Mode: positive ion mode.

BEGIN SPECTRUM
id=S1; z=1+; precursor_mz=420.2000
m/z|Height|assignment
65.974|2|
74.021|2|
80.948|10|
90.977|10|
91.889|4|
105.034|9|C7H5O+ benzoyl
141.018|12|C6H5O4+
149.060|100|C9H9O2+ (*CCOC(=O)c1ccccc1)
150.063|10|
158.964|5|
159.029|7|C6H7O5+
164.070|2|
169.013|9|C7H5O5+
187.024|13|C7H7O6+
188.027|2|
196.964|2|
196.973|2|
215.019|4|C8H7O7+
216.922|6|
243.086|3|
337.105|3|
361.233|5|
END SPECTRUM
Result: [M+NH4]+ of C22H26O7, probably 2-[2-[2-(2-benzoyloxyethoxy)ethoxy]ethoxy]ethyl benzoate, O=C(OCCOCCOCCOCCOC(=O)c1ccccc1)c1ccccc1. Class: Benzene and substituted derivatives. Estimated probability 0.72. Retention 302 s.
Structure candidates for C22H26O7 [M+NH4]+, most likely first: 2-[2-[2-(2-benzoyloxyethoxy)ethoxy]ethoxy]ethyl benzoate, O=C(OCCOCCOCCOCCOC(=O)c1ccccc1)c1ccccc1 (72%); something else (28%)

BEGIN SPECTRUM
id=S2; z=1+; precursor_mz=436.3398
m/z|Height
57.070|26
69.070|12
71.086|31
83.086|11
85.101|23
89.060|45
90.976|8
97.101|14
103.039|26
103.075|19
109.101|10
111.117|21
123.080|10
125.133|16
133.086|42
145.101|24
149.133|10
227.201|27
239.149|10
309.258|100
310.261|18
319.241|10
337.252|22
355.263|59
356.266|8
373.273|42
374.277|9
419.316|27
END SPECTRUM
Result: Small ions: 149.133 C11H17+, 145.101 C11H13+, 133.086 C6H13O3+, 125.133 C9H17+, 123.080 C8H11O+, 111.117 C8H15+, 109.101 C8H13+, 103.075 C5H11O2+, 103.039 C4H7O3+, 97.101 C7H13+, 89.060 C4H9O2+, 85.101 C6H13+, 83.086 C6H11+, 71.086 C5H11+, 69.070 C5H9+, 57.070 C4H9+. Possible markers: 133.086 (polyethylene glycol unit), 89.060 (polyethylene glycol unit). Retention 347 s.

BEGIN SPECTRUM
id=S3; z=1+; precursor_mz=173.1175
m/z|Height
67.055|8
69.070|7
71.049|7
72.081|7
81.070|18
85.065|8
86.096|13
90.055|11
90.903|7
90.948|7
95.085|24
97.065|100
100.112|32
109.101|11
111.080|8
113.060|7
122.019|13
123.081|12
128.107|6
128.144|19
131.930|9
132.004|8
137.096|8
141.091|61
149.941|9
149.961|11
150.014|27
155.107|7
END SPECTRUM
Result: Mass differences fit CH4O to 141.091, CH2O2 + H2O to 109.101. Small ions: 155.107 C9H15O2+, 141.091 C8H13O2+, 128.107 C7H14NO+, 113.060 C6H9O2+, 111.080 C7H11O+, 109.101 C8H13+, 100.112 C6H14N+, 97.065 C6H9O+, 95.085 C7H11+, 85.065 C5H9O+, 81.070 C6H9+, 71.049 C4H7O+, 69.070 C5H9+, 67.055 C5H7+. Retention 136 s.

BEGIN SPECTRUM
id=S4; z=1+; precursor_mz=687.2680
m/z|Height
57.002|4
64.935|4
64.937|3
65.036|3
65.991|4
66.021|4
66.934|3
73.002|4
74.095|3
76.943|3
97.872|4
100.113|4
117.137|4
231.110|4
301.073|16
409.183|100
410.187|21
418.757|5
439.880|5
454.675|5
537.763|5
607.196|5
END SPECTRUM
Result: Tentative formulas, best first: C39H40N2NaO8+ (50% of fragment height). Retention 143 s.

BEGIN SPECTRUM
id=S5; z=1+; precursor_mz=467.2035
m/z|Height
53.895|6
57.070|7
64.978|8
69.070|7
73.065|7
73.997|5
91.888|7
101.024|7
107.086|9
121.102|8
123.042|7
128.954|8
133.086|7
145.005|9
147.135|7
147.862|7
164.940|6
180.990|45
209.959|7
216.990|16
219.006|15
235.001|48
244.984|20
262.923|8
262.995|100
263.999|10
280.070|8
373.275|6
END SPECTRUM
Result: Small ions: 133.086 C6H13O3+, 121.102 C9H13+, 107.086 C8H11+, 101.024 C4H5O3+, 73.065 C4H9O+, 69.070 C5H9+, 57.070 C4H9+. Retention 247 s.

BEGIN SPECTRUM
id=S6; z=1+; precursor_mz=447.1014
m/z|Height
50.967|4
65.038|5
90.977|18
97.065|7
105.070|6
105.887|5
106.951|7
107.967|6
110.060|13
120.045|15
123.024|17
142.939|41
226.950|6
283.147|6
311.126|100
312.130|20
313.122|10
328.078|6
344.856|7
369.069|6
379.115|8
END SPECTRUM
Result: Small ions: 110.060 C6H8NO+, 105.070 C8H9+, 97.065 C6H9O+. Retention 310 s.

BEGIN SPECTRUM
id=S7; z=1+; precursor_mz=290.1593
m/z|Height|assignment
59.050|6|C3H7O+
62.982|9|
67.966|5|
91.906|7|
95.086|13|C7H11+
97.065|11|C6H9O+
99.044|8|C5H7O2+
101.060|25|C5H9O2+
109.065|27|C7H9O+
111.044|13|C6H7O2+
123.081|8|C8H11O+
127.076|22|C7H11O2+
132.971|6|
132.988|6|
139.112|10|C9H15O+
140.052|5|
149.096|9|C10H13O+
167.107|13|C10H15O2+
169.086|100|C9H13O3+
170.089|9|
184.889|11|
203.901|7|
227.128|20|C12H19O4+ (loss of CH5NO2)
249.727|7|
273.133|9|C13H21O6+ (loss of NH3)
END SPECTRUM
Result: Ion C13H24NO6+, likely [M+NH4]+ of C13H20O6; structure open. Estimated probability 0.87. Retention 422 s.
Structure candidates for C13H20O6 [M+NH4]+, most likely first: 6,8-dioxotridecanedioic acid, O=C(O)CCCCC(=O)CC(=O)CCCCC(=O)O (5%); CCC1CC(=O)OC(C)CC(=O)OC(C)CC(=O)O1 (3%); CC(C)(CC(=O)CC(=O)CC(C)(C)C(=O)O)C(=O)O (in silico) (3%); something else (89%)

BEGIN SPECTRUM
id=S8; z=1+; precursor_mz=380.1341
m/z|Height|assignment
67.963|4|
70.065|6|
72.081|5|
73.015|5|
74.087|4|
84.081|5|
86.097|12|
108.921|4|
110.071|5|
123.044|9|C7H7O2+
129.103|4|
138.066|4|
139.039|69|C7H7O3+
140.043|7|
163.039|9|C9H7O3+
165.055|8|C9H9O3+
171.102|13|C9H15O3+
173.129|4|
175.119|6|
181.050|100|C9H9O4+
182.053|10|
193.050|18|C10H9O4+
223.155|5|
234.124|14|
315.053|4|
327.086|6|C18H15O6+ (loss of 2 H2O + NH3)
345.098|8|C18H17O7+ (loss of H2O + NH3)
348.015|4|
END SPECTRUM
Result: Ion C18H22NO8+, likely [M+NH4]+ of C18H18O8; structure open. Estimated probability 0.89. Retention 126 s.

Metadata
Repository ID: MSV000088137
